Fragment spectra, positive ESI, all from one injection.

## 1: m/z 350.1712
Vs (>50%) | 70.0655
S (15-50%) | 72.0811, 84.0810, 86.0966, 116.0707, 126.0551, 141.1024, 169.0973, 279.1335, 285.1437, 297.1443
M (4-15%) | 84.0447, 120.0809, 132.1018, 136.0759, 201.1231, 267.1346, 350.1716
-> Likely formula C17H23N3O5 ([M+H]+, ion C17H24N3O5+). This scan alone may not settle the call. Confidence 0.91. Retention time: 55 s.
Peaks:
  70.0655 C4H8N+
  72.0811 C4H10N+
  84.0447 C4H6NO+
  84.0810 C5H10N+
  86.0966 C5H12N+
  116.0707 C5H10NO2+
  126.0551 C6H8NO2+
  132.1018 C6H14NO2+
  136.0759 C8H10NO+
  141.1024 C7H13N2O+
  169.0973 C8H13N2O2+
  201.1231 C9H17N2O3+
  267.1346 C13H19N2O4+ (C4H5NO lost)
  279.1335 C14H19N2O4+ (C3H5NO lost)
  285.1437 C13H21N2O5+ (C4H3N lost)
  297.1443 C14H21N2O5+ (C3H3N lost)
  350.1716 C17H24N3O5+ precursor

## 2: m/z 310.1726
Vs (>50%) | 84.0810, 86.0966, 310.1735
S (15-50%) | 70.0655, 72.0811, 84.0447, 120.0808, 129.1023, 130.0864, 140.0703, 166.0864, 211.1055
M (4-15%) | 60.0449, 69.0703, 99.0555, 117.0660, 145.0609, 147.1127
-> Best ion formula, uncertain: C13H25N3NaO4+. This scan alone may not settle the call. Confidence 0.69. Retention time: 62 s.
Peaks:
  60.0449 C2H6NO+
  69.0703 C5H9+
  70.0655 C4H8N+
  72.0811 C4H10N+
  84.0447 C4H6NO+
  84.0810 C5H10N+
  86.0966 C5H12N+
  99.0555 C4H7N2O+
  117.0660 C4H9N2O2+
  130.0864 C6H12NO2+
  140.0703 C7H10NO2+
  145.0609 C5H9N2O3+
  147.1127 C6H15N2O2+
  166.0864 C9H12NO2+
  211.1055 C8H16N2NaO3+ (C5H9NO lost)
  310.1735 C13H25N3NaO4+ precursor

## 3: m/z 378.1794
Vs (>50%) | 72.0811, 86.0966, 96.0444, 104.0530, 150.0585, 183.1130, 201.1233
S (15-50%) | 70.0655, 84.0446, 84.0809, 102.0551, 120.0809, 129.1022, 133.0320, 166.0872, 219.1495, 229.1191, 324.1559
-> Low-mass fragments fit 102.0551 C4H8NO2+, 86.0966 C5H12N+, 84.0809 C5H10N+, 84.0446 C4H6NO+, 72.0811 C4H10N+, 70.0655 C4H8N+. Often a marker: 86.0966 (leucine or isoleucine immonium), 84.0809 (lysine or pipecolate immonium), 84.0446 (glutamate or glutamine fragment); isomers are possible. Retention time: 62 s.

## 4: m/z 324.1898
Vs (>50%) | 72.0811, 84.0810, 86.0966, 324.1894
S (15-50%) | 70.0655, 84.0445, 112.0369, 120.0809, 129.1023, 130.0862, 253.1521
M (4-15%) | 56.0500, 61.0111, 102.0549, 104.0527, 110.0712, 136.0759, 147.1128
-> Best ion formula, uncertain: C14H27N3NaO4+. Confidence 0.57. Retention time: 54 s.
Peaks:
  56.0500 C3H6N+
  70.0655 C4H8N+
  72.0811 C4H10N+
  84.0445 C4H6NO+
  84.0810 C5H10N+
  86.0966 C5H12N+
  102.0549 C4H8NO2+
  110.0712 C5H8N3+
  112.0369 C3H7NNaO2+
  130.0862 C6H12NO2+
  136.0759 C8H10NO+
  147.1128 C6H15N2O2+
  253.1521 C11H22N2NaO3+ (C3H5NO lost)
  324.1894 C14H27N3NaO4+ precursor

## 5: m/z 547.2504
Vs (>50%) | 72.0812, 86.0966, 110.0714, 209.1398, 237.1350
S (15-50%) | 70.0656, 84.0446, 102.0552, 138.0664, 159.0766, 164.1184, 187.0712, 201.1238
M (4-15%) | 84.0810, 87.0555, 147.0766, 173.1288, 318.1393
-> Likely formula C25H34N6O8 ([M+H]+, ion C25H35N6O8+). Class: Polypeptides. Confidence 0.86. Retention time: 57 s.
Peaks:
  70.0656 C4H8N+
  72.0812 C4H10N+
  84.0446 C4H6NO+
  84.0810 C5H10N+
  86.0966 C5H12N+
  87.0555 C3H7N2O+
  102.0552 C4H8NO2+
  110.0714 C5H8N3+
  138.0664 C6H8N3O+
  147.0766 C5H11N2O3+
  159.0766 C6H11N2O3+
  164.1184 C9H14N3+
  173.1288 C8H17N2O2+
  187.0712 C7H11N2O4+
  201.1238 C9H17N2O3+
  318.1393 C11H20N5O6+
Structure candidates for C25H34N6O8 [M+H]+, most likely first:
  CC(C)C(NC(=O)C(N)Cc1cnc[nH]1)C(=O)NC(CCC(=O)O)C(=O)NC(Cc1ccc(O)cc1)C(=O)O (in silico): 0.15
  CC(C)C(NC(=O)C(N)Cc1cnc[nH]1)C(=O)NC(Cc1ccc(O)cc1)C(=O)NC(CCC(=O)O)C(=O)O (in silico): 0.03
  something else: 0.82

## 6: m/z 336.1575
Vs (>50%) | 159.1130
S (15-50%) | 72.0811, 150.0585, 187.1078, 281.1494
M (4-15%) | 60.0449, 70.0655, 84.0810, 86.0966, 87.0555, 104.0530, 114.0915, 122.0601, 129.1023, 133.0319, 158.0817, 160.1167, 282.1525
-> Best ion formula, uncertain: C13H26N3O5S+. The call may need more than this one scan. Confidence 0.65. Retention time: 59 s.
Peaks:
  60.0449 C2H6NO+
  70.0655 C4H8N+
  72.0811 C4H10N+
  84.0810 C5H10N+
  86.0966 C5H12N+
  87.0555 C3H7N2O+
  104.0530 C4H10NS+
  114.0915 C6H12NO+
  122.0601 C7H8NO+
  133.0319 C5H9O2S+
  150.0585 C5H12NO2S+
  158.0817 C7H12NO3+
  159.1130 C7H15N2O2+
  187.1078 C8H15N2O3+

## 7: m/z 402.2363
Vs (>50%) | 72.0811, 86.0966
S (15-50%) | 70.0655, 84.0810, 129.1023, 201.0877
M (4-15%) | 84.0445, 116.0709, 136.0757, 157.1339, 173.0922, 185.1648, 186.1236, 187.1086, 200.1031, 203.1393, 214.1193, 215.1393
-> Low-mass fragments fit 116.0709 C5H10NO2+, 86.0966 C5H12N+, 84.0810 C5H10N+, 84.0445 C4H6NO+, 72.0811 C4H10N+, 70.0655 C4H8N+. Often a marker: 86.0966 (leucine or isoleucine immonium), 84.0810 (lysine or pipecolate immonium), 70.0655 (proline immonium); isomers are possible. Retention time: 51 s.

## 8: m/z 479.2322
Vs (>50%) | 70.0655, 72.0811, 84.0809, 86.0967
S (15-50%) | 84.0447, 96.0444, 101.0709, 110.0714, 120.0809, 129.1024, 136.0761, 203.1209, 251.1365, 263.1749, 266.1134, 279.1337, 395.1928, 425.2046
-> Low-mass fragments fit 101.0709 C4H9N2O+, 86.0967 C5H12N+, 84.0809 C5H10N+, 84.0447 C4H6NO+, 72.0811 C4H10N+, 70.0655 C4H8N+. Often a marker: 86.0967 (leucine or isoleucine immonium), 84.0809 (lysine or pipecolate immonium), 84.0447 (glutamate or glutamine fragment); isomers are possible. Retention time: 53 s.

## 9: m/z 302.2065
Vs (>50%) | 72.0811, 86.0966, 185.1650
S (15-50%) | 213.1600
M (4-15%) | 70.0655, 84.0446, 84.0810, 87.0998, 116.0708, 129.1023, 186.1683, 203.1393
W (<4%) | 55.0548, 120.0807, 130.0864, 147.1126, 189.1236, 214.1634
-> [M+H]+ of C14H27N3O4; a weak lead is Ile-Val-Ala, CCC(C)C(N)C(=O)NC(C(=O)NC(C)C(=O)O)C(C)C or something close to it. Confidence 0.51. Retention time: 60 s.
Peaks:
  70.0655 C4H8N+
  72.0811 C4H10N+
  84.0446 C4H6NO+
  84.0810 C5H10N+
  86.0966 C5H12N+
  116.0708 C5H10NO2+
  185.1650 C10H21N2O+
  203.1393 C9H19N2O3+ (C5H9NO lost)
  213.1600 C11H21N2O2+ (C3H7NO2 lost)
Structure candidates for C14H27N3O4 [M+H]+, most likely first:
  Ile-Val-Ala, CCC(C)C(N)C(=O)NC(C(=O)NC(C)C(=O)O)C(C)C: 0.24
  Val-Ile-Ala, CCC(C)C(NC(=O)C(N)C(C)C)C(=O)NC(C)C(=O)O: 0.04
  Leu-Val-Ala, CC(C)CC(N)C(=O)NC(C(=O)NC(C)C(=O)O)C(C)C: 0.03
  something else: 0.69

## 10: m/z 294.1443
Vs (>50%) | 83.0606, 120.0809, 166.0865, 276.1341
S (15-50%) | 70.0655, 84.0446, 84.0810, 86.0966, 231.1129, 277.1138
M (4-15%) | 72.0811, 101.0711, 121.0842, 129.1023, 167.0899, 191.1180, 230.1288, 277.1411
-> [M+H]+ of C14H19N3O4; a weak lead is Gln-Phe, NC(=O)CCC(N)C(=O)NC(Cc1ccccc1)C(=O)O or something close to it. Confidence 0.67. Retention time: 58 s.
Peaks:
  70.0655 C4H8N+
  72.0811 C4H10N+
  83.0606 C4H7N2+
  84.0446 C4H6NO+
  84.0810 C5H10N+
  86.0966 C5H12N+
  101.0711 C4H9N2O+
  166.0865 C9H12NO2+
  191.1180 C11H15N2O+
  230.1288 C13H16N3O+ (CH2O2 + H2O lost)
  231.1129 C13H15N2O2+ (CH5NO2 lost)
  276.1341 C14H18N3O3+ (H2O lost)
Structure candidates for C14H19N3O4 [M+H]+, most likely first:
  Gln-Phe, NC(=O)CCC(N)C(=O)NC(Cc1ccccc1)C(=O)O: 0.67
  something else: 0.33

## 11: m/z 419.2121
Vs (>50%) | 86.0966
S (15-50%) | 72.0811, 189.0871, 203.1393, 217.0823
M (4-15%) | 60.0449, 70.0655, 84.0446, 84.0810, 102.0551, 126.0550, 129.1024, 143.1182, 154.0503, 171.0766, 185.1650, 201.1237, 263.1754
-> Best ion formula, uncertain: C17H31N4O8+. Confidence 0.78. Retention time: 52 s.
Peaks:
  60.0449 C2H6NO+
  70.0655 C4H8N+
  72.0811 C4H10N+
  84.0446 C4H6NO+
  84.0810 C5H10N+
  86.0966 C5H12N+
  102.0551 C4H8NO2+
  126.0550 C6H8NO2+
  143.1182 C7H15N2O+
  154.0503 C7H8NO3+
  171.0766 C7H11N2O3+
  185.1650 C10H21N2O+
  189.0871 C7H13N2O4+
  201.1237 C9H17N2O3+
  203.1393 C9H19N2O3+
  217.0823 C8H13N2O5+
  263.1754 C15H23N2O2+

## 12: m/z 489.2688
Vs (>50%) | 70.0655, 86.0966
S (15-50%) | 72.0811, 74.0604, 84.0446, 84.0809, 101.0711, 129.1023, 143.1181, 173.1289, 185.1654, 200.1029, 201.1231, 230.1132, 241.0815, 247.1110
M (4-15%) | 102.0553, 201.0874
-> Best ion formula, uncertain: C20H37N6O8+. This scan alone may not settle the call. Confidence 0.74. Retention time: 61 s.
Peaks:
  70.0655 C4H8N+
  72.0811 C4H10N+
  74.0604 C3H8NO+
  84.0446 C4H6NO+
  84.0809 C5H10N+
  86.0966 C5H12N+
  101.0711 C4H9N2O+
  102.0553 C4H8NO2+
  143.1181 C7H15N2O+
  173.1289 C8H17N2O2+
  185.1654 C10H21N2O+
  200.1029 C8H14N3O3+
  201.1231 C9H17N2O3+
  230.1132 C9H16N3O4+
  241.0815 C10H13N2O5+

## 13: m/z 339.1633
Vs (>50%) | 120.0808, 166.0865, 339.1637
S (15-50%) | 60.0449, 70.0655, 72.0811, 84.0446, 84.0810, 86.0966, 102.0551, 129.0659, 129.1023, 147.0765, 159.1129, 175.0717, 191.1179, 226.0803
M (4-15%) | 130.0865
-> Likely formula C13H24N4O5 ([M+Na]+, ion C13H24N4NaO5+). Confidence 0.77. Retention time: 62 s.
Peaks:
  60.0449 C2H6NO+
  70.0655 C4H8N+
  72.0811 C4H10N+
  84.0446 C4H6NO+
  84.0810 C5H10N+
  86.0966 C5H12N+
  102.0551 C4H8NO2+
  129.0659 C5H9N2O2+
  130.0865 C6H12NO2+
  147.0765 C5H11N2O3+
  159.1129 C7H15N2O2+
  166.0865 C9H12NO2+
  175.0717 C6H11N2O4+
  191.1179 C11H15N2O+
  226.0803 C7H13N3NaO4+
  339.1637 C13H24N4NaO5+ precursor

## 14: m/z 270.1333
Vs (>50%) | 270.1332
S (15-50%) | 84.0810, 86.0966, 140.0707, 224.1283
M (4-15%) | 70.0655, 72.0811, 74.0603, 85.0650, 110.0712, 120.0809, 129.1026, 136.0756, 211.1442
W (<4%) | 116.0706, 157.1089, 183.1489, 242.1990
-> Likely formula C13H19NO5 ([M+H]+, ion C13H20NO5+). This scan alone may not settle the call. Confidence 0.84. Retention time: 62 s.
Peaks:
  70.0655 C4H8N+
  72.0811 C4H10N+
  74.0603 C3H8NO+
  84.0810 C5H10N+
  85.0650 C5H9O+
  86.0966 C5H12N+
  116.0706 C5H10NO2+
  136.0756 C8H10NO+
  140.0707 C7H10NO2+
  224.1283 C12H18NO3+ (CH2O2 lost)
  270.1332 C13H20NO5+ precursor

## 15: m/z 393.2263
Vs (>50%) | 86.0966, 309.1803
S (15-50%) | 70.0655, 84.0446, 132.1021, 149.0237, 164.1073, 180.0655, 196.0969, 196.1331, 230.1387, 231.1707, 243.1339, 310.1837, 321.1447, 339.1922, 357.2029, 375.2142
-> Low-mass fragments fit 86.0966 C5H12N+, 84.0446 C4H6NO+, 70.0655 C4H8N+. Often a marker: 86.0966 (leucine or isoleucine immonium), 84.0446 (glutamate or glutamine fragment), 70.0655 (proline immonium); isomers are possible. Retention time: 52 s.

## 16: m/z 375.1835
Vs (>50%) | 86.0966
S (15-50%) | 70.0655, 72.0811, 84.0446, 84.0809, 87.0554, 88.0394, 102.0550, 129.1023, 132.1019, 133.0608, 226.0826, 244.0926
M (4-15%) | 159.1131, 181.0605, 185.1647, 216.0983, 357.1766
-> Low-mass fragments fit 102.0550 C4H8NO2+, 88.0394 C3H6NO2+, 87.0554 C3H7N2O+, 86.0966 C5H12N+, 84.0809 C5H10N+, 84.0446 C4H6NO+, 72.0811 C4H10N+, 70.0655 C4H8N+. Often a marker: 86.0966 (leucine or isoleucine immonium), 84.0809 (lysine or pipecolate immonium), 84.0446 (glutamate or glutamine fragment); isomers are possible. Retention time: 51 s.

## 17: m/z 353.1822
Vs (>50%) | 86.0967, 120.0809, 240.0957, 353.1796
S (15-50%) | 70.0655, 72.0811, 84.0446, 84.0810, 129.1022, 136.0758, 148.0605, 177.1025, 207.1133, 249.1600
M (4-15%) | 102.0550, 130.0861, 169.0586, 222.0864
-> Low-mass fragments fit 102.0550 C4H8NO2+, 86.0967 C5H12N+, 84.0810 C5H10N+, 84.0446 C4H6NO+, 72.0811 C4H10N+, 70.0655 C4H8N+. Often a marker: 86.0967 (leucine or isoleucine immonium), 84.0810 (lysine or pipecolate immonium), 84.0446 (glutamate or glutamine fragment); isomers are possible. Retention time: 58 s.

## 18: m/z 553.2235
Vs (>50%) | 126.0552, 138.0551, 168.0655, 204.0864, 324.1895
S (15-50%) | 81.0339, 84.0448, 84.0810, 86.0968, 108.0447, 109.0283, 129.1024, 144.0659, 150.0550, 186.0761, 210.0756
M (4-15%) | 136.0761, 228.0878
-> Likely formula C22H36N2O14 ([M+H]+, ion C22H37N2O14+). Class: Organooxygen compounds. Confidence 0.80. Retention time: 55 s.
Peaks:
  81.0339 C5H5O+
  84.0448 C4H6NO+
  84.0810 C5H10N+
  86.0968 C5H12N+
  108.0447 C6H6NO+
  109.0283 C6H5O2+
  126.0552 C6H8NO2+
  136.0761 C8H10NO+
  138.0551 C7H8NO2+
  144.0659 C6H10NO3+
  150.0550 C8H8NO2+
  168.0655 C8H10NO3+
  186.0761 C8H12NO4+
  204.0864 C8H14NO5+
  210.0756 C10H12NO4+
  228.0878 C10H14NO5+
Structure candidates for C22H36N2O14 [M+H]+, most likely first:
  COC(=O)C(C)OC1C(NC(C)=O)C(O)OC(COC(C)=O)C1OC1OC(CO)C(O)C(O)C1NC(C)=O (in silico): 0.15
  something else: 0.85

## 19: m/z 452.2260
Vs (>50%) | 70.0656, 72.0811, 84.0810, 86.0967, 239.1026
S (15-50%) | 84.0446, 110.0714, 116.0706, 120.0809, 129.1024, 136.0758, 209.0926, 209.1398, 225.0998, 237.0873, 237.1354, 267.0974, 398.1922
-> Low-mass fragments fit 116.0706 C5H10NO2+, 86.0967 C5H12N+, 84.0810 C5H10N+, 84.0446 C4H6NO+, 72.0811 C4H10N+, 70.0656 C4H8N+. Often a marker: 86.0967 (leucine or isoleucine immonium), 84.0810 (lysine or pipecolate immonium), 84.0446 (glutamate or glutamine fragment); isomers are possible. Retention time: 56 s.

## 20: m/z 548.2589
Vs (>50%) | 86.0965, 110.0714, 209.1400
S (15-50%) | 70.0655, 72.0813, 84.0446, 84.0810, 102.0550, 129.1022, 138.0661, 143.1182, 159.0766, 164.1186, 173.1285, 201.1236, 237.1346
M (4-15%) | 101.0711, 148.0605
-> Low-mass fragments fit 159.0766 C6H11N2O3+, 138.0661 C6H8N3O+, 102.0550 C4H8NO2+, 101.0711 C4H9N2O+, 86.0965 C5H12N+, 84.0810 C5H10N+, 84.0446 C4H6NO+, 72.0813 C4H10N+, 70.0655 C4H8N+. Often a marker: 86.0965 (leucine or isoleucine immonium), 84.0810 (lysine or pipecolate immonium), 84.0446 (glutamate or glutamine fragment); isomers are possible. Retention time: 55 s.

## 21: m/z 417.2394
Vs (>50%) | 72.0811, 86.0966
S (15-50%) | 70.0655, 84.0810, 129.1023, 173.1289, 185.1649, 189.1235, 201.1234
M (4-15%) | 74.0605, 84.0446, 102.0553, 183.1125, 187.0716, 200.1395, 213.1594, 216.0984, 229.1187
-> Low-mass fragments fit 102.0553 C4H8NO2+, 86.0966 C5H12N+, 84.0810 C5H10N+, 84.0446 C4H6NO+, 74.0605 C3H8NO+, 72.0811 C4H10N+, 70.0655 C4H8N+. Often a marker: 86.0966 (leucine or isoleucine immonium), 84.0810 (lysine or pipecolate immonium), 70.0655 (proline immonium); isomers are possible. Formula candidates: C23H33N2O5+ 0.21. Retention time: 60 s.

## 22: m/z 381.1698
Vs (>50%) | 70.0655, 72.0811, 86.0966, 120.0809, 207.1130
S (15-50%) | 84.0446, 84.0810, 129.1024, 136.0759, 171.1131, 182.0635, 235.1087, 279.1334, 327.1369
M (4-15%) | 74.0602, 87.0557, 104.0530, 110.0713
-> Neutral losses: 3 H2O to 327.1369. Low-mass fragments fit 87.0557 C3H7N2O+, 86.0966 C5H12N+, 84.0810 C5H10N+, 84.0446 C4H6NO+, 74.0602 C3H8NO+, 72.0811 C4H10N+, 70.0655 C4H8N+. Often a marker: 86.0966 (leucine or isoleucine immonium), 84.0810 (lysine or pipecolate immonium), 84.0446 (glutamate or glutamine fragment); isomers are possible. Retention time: 59 s.

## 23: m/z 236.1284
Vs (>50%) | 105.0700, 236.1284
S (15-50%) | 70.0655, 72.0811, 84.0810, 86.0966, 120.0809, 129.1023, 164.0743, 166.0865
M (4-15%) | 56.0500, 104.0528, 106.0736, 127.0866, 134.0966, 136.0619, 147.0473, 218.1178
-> [M+H]+ of C13H17NO3; a weak lead is Phe-C4:0, CCCC(=O)NC(Cc1ccccc1)C(=O)O or something close to it. Confidence 0.54. Retention time: 58 s.
Peaks:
  56.0500 C3H6N+
  70.0655 C4H8N+
  72.0811 C4H10N+
  84.0810 C5H10N+
  86.0966 C5H12N+
  105.0700 C8H9+
  134.0966 C9H12N+
  166.0865 C9H12NO2+ (C4H6O lost)
  218.1178 C13H16NO2+ (H2O lost)
  236.1284 C13H18NO3+ precursor
Structure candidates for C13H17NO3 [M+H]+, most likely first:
  Phe-C4:0, CCCC(=O)NC(Cc1ccccc1)C(=O)O: 0.23
  2-(2-methylpropanoylamino)-3-phenylpropanoic acid, CC(C)C(=O)NC(Cc1ccccc1)C(=O)O: 0.06
  something else: 0.71

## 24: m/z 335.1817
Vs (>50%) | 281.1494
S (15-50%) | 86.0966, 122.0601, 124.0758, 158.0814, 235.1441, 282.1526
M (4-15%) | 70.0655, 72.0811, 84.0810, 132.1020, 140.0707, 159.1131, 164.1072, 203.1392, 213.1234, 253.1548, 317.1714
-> Likely formula C14H26N2O7 ([M+H]+, ion C14H27N2O7+). Confidence 0.72. Retention time: 54 s.
Peaks:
  70.0655 C4H8N+
  72.0811 C4H10N+
  84.0810 C5H10N+
  86.0966 C5H12N+
  122.0601 C7H8NO+
  124.0758 C7H10NO+
  132.1020 C6H14NO2+
  140.0707 C7H10NO2+
  158.0814 C7H12NO3+
  159.1131 C7H15N2O2+
  164.1072 C10H14NO+
  203.1392 C9H19N2O3+
  213.1234 C10H17N2O3+
  235.1441 C13H19N2O2+
  253.1548 C13H21N2O3+ (CH6O4 lost)
  281.1494 C14H21N2O4+ (3 H2O lost)
  317.1714 C14H25N2O6+ (H2O lost)

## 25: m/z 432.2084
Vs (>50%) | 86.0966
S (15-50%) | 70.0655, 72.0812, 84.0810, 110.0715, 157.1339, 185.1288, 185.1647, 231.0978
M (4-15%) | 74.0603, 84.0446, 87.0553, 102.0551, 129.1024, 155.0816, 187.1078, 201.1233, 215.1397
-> Low-mass fragments fit 102.0551 C4H8NO2+, 87.0553 C3H7N2O+, 86.0966 C5H12N+, 84.0810 C5H10N+, 84.0446 C4H6NO+, 74.0603 C3H8NO+, 72.0812 C4H10N+, 70.0655 C4H8N+. Often a marker: 86.0966 (leucine or isoleucine immonium), 84.0810 (lysine or pipecolate immonium), 70.0655 (proline immonium); isomers are possible. Retention time: 57 s.

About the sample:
Species: Mus musculus
Acquired on: QExactive
This injection: material: feces; time: 2 weeks; strain: DBA/2J
Data set: Mouse Paroxetine administration
Repository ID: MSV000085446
